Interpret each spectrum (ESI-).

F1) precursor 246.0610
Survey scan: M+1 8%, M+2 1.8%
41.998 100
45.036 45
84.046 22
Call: Tentative composition C9H12NO7-. A better scan would help confirm this. Retention time: 322 s. Energy setting: 30.
Possible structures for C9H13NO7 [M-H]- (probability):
  N(2)-Succinylglutamate, O=C(O)CCC(=O)NC(CCC(=O)O)C(=O)O: 24%
  3-amino-4-oxohexane-1,3,5-tricarboxylic acid, CC(C(=O)O)C(=O)C(N)(CCC(=O)O)C(=O)O: 3%
  something else: 73%

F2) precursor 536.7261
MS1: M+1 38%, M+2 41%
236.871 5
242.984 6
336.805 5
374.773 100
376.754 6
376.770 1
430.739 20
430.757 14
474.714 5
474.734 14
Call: Reads as inorganic or metal-containing ion. A better scan would help confirm this. Retention time: 323 s. Energy setting: 30.

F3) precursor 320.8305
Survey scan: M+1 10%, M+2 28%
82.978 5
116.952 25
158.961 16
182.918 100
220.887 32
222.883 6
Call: Reads as inorganic or metal-containing ion. Retention time: 324 s. Energy setting: 30.

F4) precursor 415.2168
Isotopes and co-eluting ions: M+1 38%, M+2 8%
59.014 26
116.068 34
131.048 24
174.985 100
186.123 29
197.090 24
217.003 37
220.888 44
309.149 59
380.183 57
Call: Losses from the precursor: H2O + NH3 to 380.183. Fragments with one fitting formula: 59.014 C2H3O2-. Retention time: 324 s. Energy setting: 30.

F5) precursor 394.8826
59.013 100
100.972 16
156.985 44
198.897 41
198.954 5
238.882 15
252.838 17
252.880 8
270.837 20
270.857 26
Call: Reads as inorganic or metal-containing ion. Retention time: 324 s. Energy setting: 30.

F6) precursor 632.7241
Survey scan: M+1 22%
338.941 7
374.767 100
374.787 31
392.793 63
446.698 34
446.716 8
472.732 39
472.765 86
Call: Reads as inorganic or metal-containing ion. A better scan would help confirm this. Retention time: 324 s. Energy setting: 30.

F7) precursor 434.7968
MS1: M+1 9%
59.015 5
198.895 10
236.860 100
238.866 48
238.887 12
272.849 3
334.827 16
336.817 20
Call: Reads as inorganic or metal-containing ion. Retention time: 325 s. Energy setting: 30.

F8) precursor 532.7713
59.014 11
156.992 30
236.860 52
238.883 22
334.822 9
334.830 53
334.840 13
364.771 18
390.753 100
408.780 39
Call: Reads as inorganic or metal-containing ion. A better scan would help confirm this. Retention time: 325 s. Energy setting: 30.

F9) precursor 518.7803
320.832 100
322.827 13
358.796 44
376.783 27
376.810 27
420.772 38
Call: Reads as inorganic or metal-containing ion. Retention time: 326 s. Energy setting: 30.

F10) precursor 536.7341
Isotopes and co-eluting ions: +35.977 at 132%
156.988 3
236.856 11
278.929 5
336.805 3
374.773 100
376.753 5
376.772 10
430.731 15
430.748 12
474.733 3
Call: Reads as inorganic or metal-containing ion. A better scan would help confirm this. Retention time: 326 s. Energy setting: 30.

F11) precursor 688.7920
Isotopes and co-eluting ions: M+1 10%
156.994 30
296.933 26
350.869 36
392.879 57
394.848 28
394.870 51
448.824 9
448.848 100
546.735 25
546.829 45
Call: Reads as inorganic or metal-containing ion. A better scan would help confirm this. Retention time: 326 s. Energy setting: 30.

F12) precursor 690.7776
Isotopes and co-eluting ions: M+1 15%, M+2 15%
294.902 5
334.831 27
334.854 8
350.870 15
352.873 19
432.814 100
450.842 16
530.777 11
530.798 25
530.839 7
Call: Reads as inorganic or metal-containing ion. Retention time: 326 s. Energy setting: 30.

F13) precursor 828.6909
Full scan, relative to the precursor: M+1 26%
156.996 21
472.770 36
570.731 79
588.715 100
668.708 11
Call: Tentative composition C48H94NO9-. A better scan would help confirm this. Some main peaks are unassigned, so the spectrum may be mixed. Retention time: 326 s. Energy setting: 30.

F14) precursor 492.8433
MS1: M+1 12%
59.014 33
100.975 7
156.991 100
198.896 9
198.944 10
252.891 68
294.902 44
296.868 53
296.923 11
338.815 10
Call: Reads as inorganic or metal-containing ion. Retention time: 327 s. Energy setting: 30.

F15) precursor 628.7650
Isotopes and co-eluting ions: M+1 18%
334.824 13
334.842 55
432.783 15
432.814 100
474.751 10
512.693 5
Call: Reads as inorganic or metal-containing ion. A better scan would help confirm this. Retention time: 327 s. Energy setting: 30.

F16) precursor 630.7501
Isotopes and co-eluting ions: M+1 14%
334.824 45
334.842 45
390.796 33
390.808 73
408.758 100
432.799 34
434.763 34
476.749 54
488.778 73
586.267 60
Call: Reads as inorganic or metal-containing ion. A better scan would help confirm this. Retention time: 327 s. Energy setting: 30.

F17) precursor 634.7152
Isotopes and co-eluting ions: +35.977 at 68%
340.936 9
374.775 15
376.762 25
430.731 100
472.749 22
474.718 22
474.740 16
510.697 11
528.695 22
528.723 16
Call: Reads as inorganic or metal-containing ion. A better scan would help confirm this. Retention time: 327 s. Energy setting: 30.

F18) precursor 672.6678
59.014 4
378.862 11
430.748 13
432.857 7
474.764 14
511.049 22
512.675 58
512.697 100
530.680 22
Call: Reads as inorganic or metal-containing ion. A better scan would help confirm this. Retention time: 327 s. Energy setting: 30.

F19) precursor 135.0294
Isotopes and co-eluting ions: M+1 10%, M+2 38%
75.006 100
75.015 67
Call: The ion is C4H7O5-. A better scan would help confirm this. Some main peaks are unassigned, so the spectrum may be mixed. Retention time: 327 s. Energy setting: 30.

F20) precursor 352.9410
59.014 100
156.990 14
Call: Likely salt cluster ion: C6H12O10PK2-. The spectrum may be mixed. Retention time: 327 s. Energy setting: 30.

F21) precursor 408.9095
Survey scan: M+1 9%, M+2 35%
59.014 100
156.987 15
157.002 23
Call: Likely salt cluster ion: C5H8O14SNa2K-. A better scan would help confirm this. Retention time: 328 s. Energy setting: 30.

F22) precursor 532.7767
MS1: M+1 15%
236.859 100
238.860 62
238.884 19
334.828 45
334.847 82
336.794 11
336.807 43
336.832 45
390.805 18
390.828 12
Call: Reads as inorganic or metal-containing ion. Retention time: 328 s. Energy setting: 30.

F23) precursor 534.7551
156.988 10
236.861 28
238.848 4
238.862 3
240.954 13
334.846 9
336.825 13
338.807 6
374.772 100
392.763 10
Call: Reads as inorganic or metal-containing ion. Retention time: 328 s. Energy setting: 30.

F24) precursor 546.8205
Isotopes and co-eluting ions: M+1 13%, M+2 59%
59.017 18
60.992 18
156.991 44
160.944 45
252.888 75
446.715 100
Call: Reads as inorganic or metal-containing ion. A better scan would help confirm this. Retention time: 328 s. Energy setting: 30.

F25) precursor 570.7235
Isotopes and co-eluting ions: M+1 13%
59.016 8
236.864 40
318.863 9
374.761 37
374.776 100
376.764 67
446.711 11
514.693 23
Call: Reads as inorganic or metal-containing ion. A better scan would help confirm this. Retention time: 328 s. Energy setting: 30.

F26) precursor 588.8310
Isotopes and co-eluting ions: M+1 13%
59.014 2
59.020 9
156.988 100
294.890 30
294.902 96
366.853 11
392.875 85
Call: Likely salt cluster ion: C8H7O14ClF3Na4K2-. Retention time: 328 s. Energy setting: 30.

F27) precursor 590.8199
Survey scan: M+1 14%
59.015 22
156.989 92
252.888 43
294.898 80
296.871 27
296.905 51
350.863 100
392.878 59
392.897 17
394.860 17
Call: Reads as inorganic or metal-containing ion. Retention time: 328 s. Energy setting: 30.

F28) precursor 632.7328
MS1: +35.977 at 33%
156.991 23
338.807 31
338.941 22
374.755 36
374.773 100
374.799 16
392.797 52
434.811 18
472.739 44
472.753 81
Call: Reads as inorganic or metal-containing ion. A better scan would help confirm this. Retention time: 328 s. Energy setting: 30.

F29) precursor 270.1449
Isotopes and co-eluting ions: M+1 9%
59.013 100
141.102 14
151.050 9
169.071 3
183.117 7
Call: Losses from the precursor: C5H7NO3 to 141.102. Formula candidates: C12H20N3O4- (79% of fragment height). If right, neutral C12H21N3O4, [M-H]-. Under C12H20N3O4-: peaks explained: 141.102 C7H13N2O-, 59.013 C2H3O2-. Retention time: 329 s. Energy setting: 30.

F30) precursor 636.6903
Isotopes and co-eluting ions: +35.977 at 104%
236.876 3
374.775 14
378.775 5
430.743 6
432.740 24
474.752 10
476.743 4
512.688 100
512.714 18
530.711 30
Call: Reads as inorganic or metal-containing ion. Retention time: 329 s. Energy setting: 30.

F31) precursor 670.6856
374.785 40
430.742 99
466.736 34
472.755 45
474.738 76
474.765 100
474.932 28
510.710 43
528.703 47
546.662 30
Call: Reads as inorganic or metal-containing ion. A better scan would help confirm this. Retention time: 329 s. Energy setting: 30.

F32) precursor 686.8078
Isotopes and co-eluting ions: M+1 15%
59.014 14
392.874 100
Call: Reads as inorganic or metal-containing ion. A better scan would help confirm this. Retention time: 329 s. Energy setting: 30.

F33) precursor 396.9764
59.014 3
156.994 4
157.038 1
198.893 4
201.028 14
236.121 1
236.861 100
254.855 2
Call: Reads as inorganic or metal-containing ion. The spectrum may be mixed. Retention time: 330 s. Energy setting: 30.

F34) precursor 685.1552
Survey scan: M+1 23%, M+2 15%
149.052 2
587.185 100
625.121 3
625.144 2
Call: Tentative composition C29H33O19-. Another ion of the same compound would help confirm this. Some main peaks are unassigned, so the spectrum may be mixed. Retention time: 331 s. Energy setting: 30.

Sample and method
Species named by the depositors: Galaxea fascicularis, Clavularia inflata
Acquired on: ABI Sciex 6600 TripleTOF
Study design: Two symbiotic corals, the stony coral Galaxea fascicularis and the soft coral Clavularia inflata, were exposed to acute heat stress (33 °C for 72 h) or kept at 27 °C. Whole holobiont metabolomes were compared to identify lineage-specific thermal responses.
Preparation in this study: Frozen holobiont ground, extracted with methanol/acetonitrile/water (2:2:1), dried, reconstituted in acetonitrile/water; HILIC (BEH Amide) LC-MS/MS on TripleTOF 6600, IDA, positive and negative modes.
Run details: time: 72 h; material: whole coral holobiont; method: HILIC, negative mode; treatment: control (27 °C)
Title: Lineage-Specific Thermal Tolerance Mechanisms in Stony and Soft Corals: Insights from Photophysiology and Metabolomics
